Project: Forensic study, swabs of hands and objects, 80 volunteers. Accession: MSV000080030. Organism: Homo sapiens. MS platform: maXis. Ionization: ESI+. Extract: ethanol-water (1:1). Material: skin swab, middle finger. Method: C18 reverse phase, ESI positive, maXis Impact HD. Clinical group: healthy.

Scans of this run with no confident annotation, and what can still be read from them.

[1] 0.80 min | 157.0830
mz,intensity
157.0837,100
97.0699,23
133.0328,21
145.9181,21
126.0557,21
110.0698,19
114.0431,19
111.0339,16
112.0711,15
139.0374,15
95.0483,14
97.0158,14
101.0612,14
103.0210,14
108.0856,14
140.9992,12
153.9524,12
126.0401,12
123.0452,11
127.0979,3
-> Precursor loses CH5N to 126.0401.

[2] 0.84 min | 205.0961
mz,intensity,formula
188.0696,100,C11H10NO2+ (NH3 lost)
146.0601,17,C9H8NO+ (C2H5NO lost)
205.0944,16,C11H13N2O2+ (precursor)
189.0741,14,
159.0909,11,C10H11N2+ tryptophan immonium
144.0805,8,C10H10N+ (CH3NO2 lost)
170.0671,8,
118.0600,7,
147.0606,5,
188.1992,4,
107.0569,4,
122.0924,3,
87.9011,3,
79.9986,3,
121.9738,3,
146.0119,3,
171.0698,3,
161.1355,3,
197.0773,3,
93.0550,3,
129.0597,3,
201.1276,3,
-> [M+H]+ of C11H12N2O2, probably Tryptophan, NC(Cc1c[nH]c2ccccc12)C(=O)O. A better scan would help confirm this.
Ranked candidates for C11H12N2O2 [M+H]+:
- 87% Tryptophan, NC(Cc1c[nH]c2ccccc12)C(=O)O
- 13% other

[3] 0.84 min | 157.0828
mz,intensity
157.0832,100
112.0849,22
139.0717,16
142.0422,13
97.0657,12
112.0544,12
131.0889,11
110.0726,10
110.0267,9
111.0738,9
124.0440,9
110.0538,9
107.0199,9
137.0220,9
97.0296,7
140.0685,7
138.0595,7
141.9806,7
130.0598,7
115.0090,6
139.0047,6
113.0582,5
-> Best ion formula, uncertain: C6H14NaO3+.

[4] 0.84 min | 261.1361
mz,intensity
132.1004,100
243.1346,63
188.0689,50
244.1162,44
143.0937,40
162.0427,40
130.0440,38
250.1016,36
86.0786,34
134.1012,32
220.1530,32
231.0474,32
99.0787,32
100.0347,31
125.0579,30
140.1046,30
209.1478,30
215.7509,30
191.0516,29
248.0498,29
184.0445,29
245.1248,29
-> Not annotated.

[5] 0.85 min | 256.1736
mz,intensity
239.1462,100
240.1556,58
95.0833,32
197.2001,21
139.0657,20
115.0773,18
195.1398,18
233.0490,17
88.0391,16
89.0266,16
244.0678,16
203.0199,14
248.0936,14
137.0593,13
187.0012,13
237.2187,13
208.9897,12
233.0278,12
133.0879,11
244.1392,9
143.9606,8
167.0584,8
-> Precursor loses NH3 to 239.1462.

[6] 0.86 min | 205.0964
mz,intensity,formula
188.0700,100,C11H10NO2+ (NH3 lost)
146.0595,24,C9H8NO+ (C2H5NO lost)
205.0963,18,C11H13N2O2+ (precursor)
189.0729,14,
144.0749,7,
159.0916,6,C10H11N2+ tryptophan immonium
160.0950,5,
118.0648,4,C8H8N+ (*c1c[nH]c2ccccc12)
130.0657,3,
153.0683,3,
117.0765,3,
147.0636,3,
150.8897,3,
187.8040,3,
187.8694,3,
170.0603,3,
111.0173,3,
136.8197,3,
152.0592,3,
128.9582,3,
181.0578,2,
186.0645,2,
-> [M+H]+ of C11H12N2O2, probably Tryptophan, NC(Cc1c[nH]c2ccccc12)C(=O)O. A better scan would help confirm this.
Ranked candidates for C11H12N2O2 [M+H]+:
- 87% Tryptophan, NC(Cc1c[nH]c2ccccc12)C(=O)O
- 13% other

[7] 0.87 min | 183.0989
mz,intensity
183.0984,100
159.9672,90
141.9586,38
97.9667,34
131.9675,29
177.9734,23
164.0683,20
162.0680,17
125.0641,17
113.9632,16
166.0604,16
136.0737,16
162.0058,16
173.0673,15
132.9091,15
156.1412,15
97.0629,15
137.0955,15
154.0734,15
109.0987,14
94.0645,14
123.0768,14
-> Precursor loses C2H4O2 to 123.0768, C2H2O3 to 109.0987.

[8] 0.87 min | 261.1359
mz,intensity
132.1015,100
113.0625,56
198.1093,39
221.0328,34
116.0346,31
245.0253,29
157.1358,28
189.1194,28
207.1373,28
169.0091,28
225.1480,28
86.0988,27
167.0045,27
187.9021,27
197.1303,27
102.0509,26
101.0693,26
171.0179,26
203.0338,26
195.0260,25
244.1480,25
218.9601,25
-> Not annotated.
